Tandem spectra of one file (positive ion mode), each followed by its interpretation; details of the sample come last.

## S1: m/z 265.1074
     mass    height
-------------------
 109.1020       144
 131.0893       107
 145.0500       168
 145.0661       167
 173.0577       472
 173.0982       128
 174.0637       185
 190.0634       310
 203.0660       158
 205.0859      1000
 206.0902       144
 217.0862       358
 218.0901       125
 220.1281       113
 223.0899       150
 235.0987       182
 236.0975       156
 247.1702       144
Composition C14H17O5+; not identified further. Possibly formed in the source. RT 3.9 min.

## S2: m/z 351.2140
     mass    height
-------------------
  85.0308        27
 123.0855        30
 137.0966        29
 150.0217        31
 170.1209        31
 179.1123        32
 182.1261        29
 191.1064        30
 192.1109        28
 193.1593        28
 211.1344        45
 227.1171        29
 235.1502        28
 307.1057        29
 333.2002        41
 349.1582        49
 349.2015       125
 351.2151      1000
Low-mass fragments fit 137.0966 C9H13O+. No confident formula. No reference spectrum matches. RT 3.9 min.

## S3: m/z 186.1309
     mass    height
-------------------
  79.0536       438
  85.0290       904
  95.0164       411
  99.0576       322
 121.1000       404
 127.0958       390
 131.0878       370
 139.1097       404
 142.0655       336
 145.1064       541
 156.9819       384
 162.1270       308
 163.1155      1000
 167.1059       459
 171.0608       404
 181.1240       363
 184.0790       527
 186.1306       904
No confident formula. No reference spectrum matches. RT 3.9 min.

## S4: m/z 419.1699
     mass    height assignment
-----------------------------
 123.0780       341
 137.1005       261
 167.0731       375
 173.0598       830 C11H9O2+
 190.0615       407 C11H10O3+•
 192.0612       246
 202.0596       263
 205.0853      1000 C12H13O3+
 217.0858       595 C13H13O3+
 235.0952       976 C13H15O4+
 237.1115       249 C13H17O4+
 249.1137       289 C14H17O4+
 265.1082       438 C14H17O5+
 307.1706       272 C21H23O2+
 330.1095       325 C18H18O6+•
 383.1416       275
 417.1664       277
 417.2188       277
Tentatively syringaresinol, COc1cc(C2OCC3C(c4cc(OC)c(O)c(OC)c4)OCC23)cc(OC)c1O (C22H26O8, [M+H]+). Class: Furanoid lignans. RT 3.9 min.
Structure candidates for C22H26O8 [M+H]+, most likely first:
  syringaresinol, COc1cc(C2OCC3C(c4cc(OC)c(O)c(OC)c4)OCC23)cc(OC)c1O: 0.56
  not listed: 0.44

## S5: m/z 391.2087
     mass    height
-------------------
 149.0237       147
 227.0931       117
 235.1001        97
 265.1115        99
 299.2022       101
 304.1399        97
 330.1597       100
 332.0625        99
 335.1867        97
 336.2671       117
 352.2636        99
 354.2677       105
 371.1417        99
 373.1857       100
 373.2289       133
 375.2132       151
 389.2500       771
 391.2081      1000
No confident formula. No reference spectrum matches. RT 3.9 min.

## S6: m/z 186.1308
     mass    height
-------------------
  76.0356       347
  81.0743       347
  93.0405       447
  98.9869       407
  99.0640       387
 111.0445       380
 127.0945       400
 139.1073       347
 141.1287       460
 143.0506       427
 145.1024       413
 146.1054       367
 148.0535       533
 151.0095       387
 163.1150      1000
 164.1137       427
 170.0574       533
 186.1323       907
No confident formula. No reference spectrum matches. RT 3.9 min.

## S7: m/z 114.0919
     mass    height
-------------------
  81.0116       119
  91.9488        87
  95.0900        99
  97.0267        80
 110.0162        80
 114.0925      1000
Tentative composition C6H12NO+. RT 3.9 min.

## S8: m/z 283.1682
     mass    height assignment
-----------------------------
  93.0711       142
 101.0646        89
 107.0495      1000  C7H7O+
 107.0895       127
 108.0530       107
 121.0644       112  C8H9O+
 127.0765        86
 135.1174       118 C10H15+
 137.1004       126
 147.0806       196 C10H11O+
 162.0687        89
 163.1111       102 C11H15O+
 189.1264       259 C13H17O+ (C6H6O lost)
 190.1334       105
 194.0942       100
 229.1256        91
 270.1799       130
 283.1688       497 C19H23O2+ precursor
Tentative composition C19H23O2+. A better scan would help confirm this. RT 3.9 min.

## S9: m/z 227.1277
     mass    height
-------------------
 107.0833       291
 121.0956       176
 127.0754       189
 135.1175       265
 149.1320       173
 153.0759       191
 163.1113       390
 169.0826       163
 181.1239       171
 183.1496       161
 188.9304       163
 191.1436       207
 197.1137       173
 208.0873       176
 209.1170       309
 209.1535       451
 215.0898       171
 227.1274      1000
Tentative composition C12H19O4+. Much of the strong signal is not assigned to this ion. RT 3.9 min.

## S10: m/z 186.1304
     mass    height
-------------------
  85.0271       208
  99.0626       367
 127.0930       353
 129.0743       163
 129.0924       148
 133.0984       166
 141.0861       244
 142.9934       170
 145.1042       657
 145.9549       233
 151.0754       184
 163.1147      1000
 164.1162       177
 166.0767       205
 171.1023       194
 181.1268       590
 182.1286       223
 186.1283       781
No confident formula. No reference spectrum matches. RT 3.9 min.

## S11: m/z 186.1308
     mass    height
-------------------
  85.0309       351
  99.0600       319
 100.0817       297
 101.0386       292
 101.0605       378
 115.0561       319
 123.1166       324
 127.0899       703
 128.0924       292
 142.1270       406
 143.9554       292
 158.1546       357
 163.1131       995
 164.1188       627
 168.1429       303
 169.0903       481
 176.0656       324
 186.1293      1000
Low-mass fragments fit 123.1166 C9H15+. No confident formula. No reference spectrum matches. RT 3.9 min.

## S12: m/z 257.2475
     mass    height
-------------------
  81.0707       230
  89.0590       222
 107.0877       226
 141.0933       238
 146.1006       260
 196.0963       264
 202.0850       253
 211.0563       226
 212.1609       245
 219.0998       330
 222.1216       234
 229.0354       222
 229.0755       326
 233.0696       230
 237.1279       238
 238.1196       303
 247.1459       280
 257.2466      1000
Tentative composition C16H33O2+. Much of the strong signal is not assigned to this ion. RT 4.0 min.

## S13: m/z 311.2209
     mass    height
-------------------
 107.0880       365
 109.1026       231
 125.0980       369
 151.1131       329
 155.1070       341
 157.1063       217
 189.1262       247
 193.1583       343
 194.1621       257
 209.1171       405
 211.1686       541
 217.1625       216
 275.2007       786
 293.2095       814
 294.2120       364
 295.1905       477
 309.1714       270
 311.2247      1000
Precursor loses H2O to 293.2095, 2 H2O to 275.2007. Low-mass fragments fit 155.1070 C9H15O2+. No confident formula. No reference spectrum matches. RT 4.0 min.

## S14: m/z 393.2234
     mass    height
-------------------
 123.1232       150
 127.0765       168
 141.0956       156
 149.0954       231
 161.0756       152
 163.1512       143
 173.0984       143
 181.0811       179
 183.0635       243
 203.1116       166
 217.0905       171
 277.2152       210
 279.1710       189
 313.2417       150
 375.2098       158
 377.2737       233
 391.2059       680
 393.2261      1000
Tentative composition C20H34NaO6+. A better scan would help confirm this. RT 4.0 min.

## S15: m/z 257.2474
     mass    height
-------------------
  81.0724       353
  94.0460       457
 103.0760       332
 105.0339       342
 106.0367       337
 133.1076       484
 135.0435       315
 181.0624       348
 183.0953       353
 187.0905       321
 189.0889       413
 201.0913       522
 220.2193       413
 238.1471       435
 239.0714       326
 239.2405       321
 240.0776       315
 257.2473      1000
Tentative composition C16H33O2+. Much of the strong signal is not assigned to this ion. RT 4.0 min.

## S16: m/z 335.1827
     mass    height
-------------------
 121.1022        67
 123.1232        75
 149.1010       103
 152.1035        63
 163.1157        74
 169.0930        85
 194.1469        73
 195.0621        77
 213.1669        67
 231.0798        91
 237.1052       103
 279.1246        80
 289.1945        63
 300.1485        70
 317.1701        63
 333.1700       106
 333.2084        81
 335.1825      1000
Tentative composition C17H28NaO5+. A better scan would help confirm this. RT 4.0 min.

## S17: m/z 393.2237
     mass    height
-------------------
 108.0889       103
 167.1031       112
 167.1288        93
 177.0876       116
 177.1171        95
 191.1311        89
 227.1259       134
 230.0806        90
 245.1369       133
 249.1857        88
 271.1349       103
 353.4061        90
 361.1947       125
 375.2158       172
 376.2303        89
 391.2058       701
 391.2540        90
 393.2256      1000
Tentative composition C20H34NaO6+. A better scan would help confirm this. RT 4.0 min.

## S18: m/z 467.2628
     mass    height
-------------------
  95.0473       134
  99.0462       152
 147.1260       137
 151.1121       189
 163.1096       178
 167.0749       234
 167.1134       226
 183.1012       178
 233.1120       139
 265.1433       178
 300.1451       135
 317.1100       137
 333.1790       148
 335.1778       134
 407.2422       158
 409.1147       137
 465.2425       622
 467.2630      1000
Precursor loses C2H4O2 to 407.2422. Low-mass fragments fit 151.1121 C10H15O+. No confident formula. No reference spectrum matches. RT 4.0 min.

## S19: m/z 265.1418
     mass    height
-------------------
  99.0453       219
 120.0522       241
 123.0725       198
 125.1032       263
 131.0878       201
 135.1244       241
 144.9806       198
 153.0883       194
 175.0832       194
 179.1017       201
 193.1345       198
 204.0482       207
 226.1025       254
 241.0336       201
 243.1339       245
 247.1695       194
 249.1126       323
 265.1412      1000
Tentative composition C13H22NaO4+. This ion alone may not settle the call. Much of the strong signal is not assigned to this ion. RT 4.0 min.

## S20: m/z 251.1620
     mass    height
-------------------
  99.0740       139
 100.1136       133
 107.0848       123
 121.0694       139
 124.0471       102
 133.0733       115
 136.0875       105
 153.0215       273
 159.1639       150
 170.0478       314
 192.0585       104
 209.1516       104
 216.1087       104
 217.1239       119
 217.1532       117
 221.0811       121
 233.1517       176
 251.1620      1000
Precursor loses H2O to 233.1517, C2H2O to 209.1516. Low-mass fragments fit 107.0848 C8H11+. No confident formula. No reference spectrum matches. RT 4.1 min.

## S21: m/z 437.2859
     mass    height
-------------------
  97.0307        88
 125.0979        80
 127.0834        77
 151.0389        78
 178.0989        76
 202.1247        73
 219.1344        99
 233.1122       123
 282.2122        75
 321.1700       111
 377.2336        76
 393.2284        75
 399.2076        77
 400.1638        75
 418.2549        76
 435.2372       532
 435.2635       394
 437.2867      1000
No confident formula. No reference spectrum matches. RT 4.1 min.

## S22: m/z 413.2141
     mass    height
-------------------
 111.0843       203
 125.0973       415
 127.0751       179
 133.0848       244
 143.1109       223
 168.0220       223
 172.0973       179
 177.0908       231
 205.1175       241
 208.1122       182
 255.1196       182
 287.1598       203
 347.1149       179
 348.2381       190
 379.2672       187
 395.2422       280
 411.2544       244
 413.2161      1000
Composition C19H34NaO8+; not identified further. This ion alone may not settle the call. RT 4.1 min.

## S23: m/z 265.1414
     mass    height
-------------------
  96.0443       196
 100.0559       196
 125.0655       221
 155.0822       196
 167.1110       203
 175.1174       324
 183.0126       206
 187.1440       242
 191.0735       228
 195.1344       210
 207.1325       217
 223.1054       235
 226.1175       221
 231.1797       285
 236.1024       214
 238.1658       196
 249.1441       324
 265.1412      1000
Tentative composition C13H22NaO4+. This ion alone may not settle the call. Much of the strong signal is not assigned to this ion. RT 4.1 min.

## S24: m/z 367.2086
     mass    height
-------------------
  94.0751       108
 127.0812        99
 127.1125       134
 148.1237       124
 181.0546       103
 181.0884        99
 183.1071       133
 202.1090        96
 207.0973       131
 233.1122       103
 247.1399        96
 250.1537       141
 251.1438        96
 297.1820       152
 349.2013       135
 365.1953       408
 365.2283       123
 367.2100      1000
Tentative composition C18H32NaO6+. A better scan would help confirm this. RT 4.1 min.

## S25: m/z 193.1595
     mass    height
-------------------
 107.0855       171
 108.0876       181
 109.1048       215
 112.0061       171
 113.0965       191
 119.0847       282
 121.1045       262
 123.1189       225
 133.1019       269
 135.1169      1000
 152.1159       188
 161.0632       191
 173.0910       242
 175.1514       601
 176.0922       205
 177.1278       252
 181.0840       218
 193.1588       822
Ion C13H21O+, likely [M+H]+ of C13H20O; structure open. RT 4.1 min.

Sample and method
Source: Homo sapiens
Instrument: maXis
Study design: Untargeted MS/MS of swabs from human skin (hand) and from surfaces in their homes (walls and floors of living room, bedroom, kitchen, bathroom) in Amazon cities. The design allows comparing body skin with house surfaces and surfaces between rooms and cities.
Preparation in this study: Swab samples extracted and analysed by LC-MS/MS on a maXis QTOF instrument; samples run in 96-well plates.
This injection: material: skin of right hand
Data set: Amazon skin and environmental samples
Keywords: Amazon, skin, environment
MassIVE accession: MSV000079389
